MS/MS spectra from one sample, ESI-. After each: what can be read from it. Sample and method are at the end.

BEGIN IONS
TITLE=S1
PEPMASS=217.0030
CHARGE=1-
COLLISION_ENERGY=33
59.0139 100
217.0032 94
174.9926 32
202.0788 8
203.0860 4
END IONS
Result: Neutral losses: C2H2O to 174.9926. By mass alone: 59.0139 C2H3O2-. Ranked ion formulas (unconfirmed): C4H11O6P2- 0.18. Elutes at 318 s.

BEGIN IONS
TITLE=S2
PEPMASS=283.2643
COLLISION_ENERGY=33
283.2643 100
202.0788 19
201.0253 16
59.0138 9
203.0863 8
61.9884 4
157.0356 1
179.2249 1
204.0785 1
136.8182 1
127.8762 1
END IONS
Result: Composition C18H35O2-; not identified further. Elutes at 318 s.

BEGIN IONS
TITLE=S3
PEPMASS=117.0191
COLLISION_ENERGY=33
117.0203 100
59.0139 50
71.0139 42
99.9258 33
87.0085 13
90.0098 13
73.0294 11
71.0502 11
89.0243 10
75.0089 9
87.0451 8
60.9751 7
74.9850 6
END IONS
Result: Neutral losses: CH2O2 to 71.0139. Composition C4H5O4-; not identified further. This scan alone may not settle the call. Confidence 0.98. The spectrum may be mixed. Elutes at 319 s.

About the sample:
Instrument: Thermo Orbitrap Exploris 120
Sample: run type: pooled QC; material: Colon; chromatography: HILIC; ACQUITY UPLC BEH Amide (150 x 2.1 mm, 1.7 μm)
Data set: The colon tissues from TIGARf/f mice,DSS-induced TIGARf/f mice,TIGARf/fVil1-Cre mice and DSS-induced TIGARf/fVil1-Cre mice
Repository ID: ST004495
